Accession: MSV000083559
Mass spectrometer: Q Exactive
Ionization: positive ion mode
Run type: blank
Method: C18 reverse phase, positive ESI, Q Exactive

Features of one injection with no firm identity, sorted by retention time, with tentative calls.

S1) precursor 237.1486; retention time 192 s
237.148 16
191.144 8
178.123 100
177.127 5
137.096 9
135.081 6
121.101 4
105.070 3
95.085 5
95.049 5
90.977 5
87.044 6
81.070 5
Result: The ion is C14H21O3+. This scan alone may not settle the call. Some main peaks are unassigned, so the spectrum may be mixed.

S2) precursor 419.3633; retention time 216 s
401.354 7 C26H45N2O+ (H2O lost)
385.327 10
384.325 25 C26H42NO+ (H2O + NH3 lost)
355.303 6
216.923 10
202.108 9
149.023 9
131.085 28 C10H11+
121.092 33
120.089 100
119.086 88 C9H11+
117.070 21 C9H9+
105.070 39 C8H9+
90.977 35
80.948 24
Result: Ion formula probably C26H47N2O2+.
Chance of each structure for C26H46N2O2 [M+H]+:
CC(CCC(=O)NCCN)C1CCC2C3CCC4CC(O)CCC4(C)C3CCC12C: 0.14
CC(CCC(=O)NCCN)C1CCC2C3C(O)CC4CCCCC4(C)C3CCC12C (in silico): 0.03
other: 0.83

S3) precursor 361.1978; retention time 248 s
361.199 100 C19H30NaO5+ precursor
305.135 6 C15H22NaO5+ (C4H8 lost)
279.231 2
185.081 5 C9H13O4+
164.079 8
163.075 39 C10H11O2+
158.964 9
149.059 2 C9H9O2+
129.018 10 C5H5O4+
106.037 2
105.033 19 C7H5O+
90.977 17
80.948 2
Result: Ion formula probably C19H30NaO5+. Another ion of the same compound would help confirm this.

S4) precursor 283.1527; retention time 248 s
283.152 85 C15H23O5+ precursor
265.216 37
265.142 31 C15H21O4+ (H2O lost)
247.133 29 C15H19O3+ (2 H2O lost)
209.117 100 C12H17O3+ (C3H6O2 lost)
186.112 28
135.117 68 C10H15+
125.096 30 C8H13O+
123.117 30 C9H15+
109.101 35 C8H13+
101.059 65 C5H9O2+
99.044 27 C5H7O2+
97.065 37 C6H9O+
95.085 62 C7H11+
93.070 23 C7H9+
89.060 26 C4H9O2+
87.044 26 C4H7O2+
83.086 34 C6H11+
81.070 40 C6H9+
80.948 76
69.070 38 C5H9+
57.070 29 C4H9+
Result: Ion formula probably C15H23O5+.

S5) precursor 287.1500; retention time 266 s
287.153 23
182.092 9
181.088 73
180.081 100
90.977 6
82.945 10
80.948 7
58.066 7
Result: Candidate ion formulas, none certain: C15H19N4O2+ (score 0.82, explains 72%). If right, neutral C15H18N4O2, [M+H]+. If C15H19N4O2+: assigned ions: 180.081 C13H10N+, 58.066 C3H8N+.

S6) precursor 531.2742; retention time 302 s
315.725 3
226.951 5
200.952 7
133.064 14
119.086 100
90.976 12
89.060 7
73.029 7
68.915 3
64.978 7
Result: Small ions: 119.086 C9H11+, 89.060 C4H9O2+, 73.029 C3H5O2+.

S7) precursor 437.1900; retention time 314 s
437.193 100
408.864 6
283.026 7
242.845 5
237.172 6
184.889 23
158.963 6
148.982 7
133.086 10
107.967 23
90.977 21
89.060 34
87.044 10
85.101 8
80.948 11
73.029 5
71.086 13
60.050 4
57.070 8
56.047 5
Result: Small ions: 89.060 C4H9O2+, 87.044 C4H7O2+, 85.101 C6H13+, 73.029 C3H5O2+, 71.086 C5H11+, 57.070 C4H9+. Possible markers: 89.060 (polyethylene glycol unit).

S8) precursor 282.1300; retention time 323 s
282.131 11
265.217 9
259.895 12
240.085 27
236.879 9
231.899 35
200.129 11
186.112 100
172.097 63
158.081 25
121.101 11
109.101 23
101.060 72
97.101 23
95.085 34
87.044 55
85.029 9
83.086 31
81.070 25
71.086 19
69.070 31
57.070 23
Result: Small ions: 121.101 C9H13+, 109.101 C8H13+, 97.101 C7H13+, 95.085 C7H11+, 87.044 C4H7O2+, 85.029 C4H5O2+, 83.086 C6H11+, 81.070 C6H9+, 71.086 C5H11+, 69.070 C5H9+, 57.070 C4H9+.

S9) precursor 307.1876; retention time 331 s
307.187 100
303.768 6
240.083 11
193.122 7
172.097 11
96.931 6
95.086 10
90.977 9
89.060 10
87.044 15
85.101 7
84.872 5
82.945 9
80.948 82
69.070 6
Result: Small ions: 95.086 C7H11+, 89.060 C4H9O2+, 87.044 C4H7O2+, 85.101 C6H13+, 69.070 C5H9+.

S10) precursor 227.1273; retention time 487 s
227.128 58 C12H19O4+ precursor
208.945 24
203.939 46
181.951 49
181.049 52
167.070 49 C9H11O3+ (C3H8O lost)
163.940 99
155.071 51 C8H11O3+ (C4H8O lost)
151.112 42 C10H15O+ (C2H4O3 lost)
149.060 43 C9H9O2+ (C3H10O2 lost)
140.046 41 C7H8O3+•
128.951 47
127.112 25 C8H15O+
125.096 38 C8H13O+
123.080 64 C8H11O+
109.101 100 C8H13+
100.112 57
95.086 47 C7H11+
93.070 24 C7H9+
90.977 45
83.086 26 C6H11+
73.029 47 C3H5O2+
Result: Likely formula C12H18O4 ([M+H]+, ion C12H19O4+).
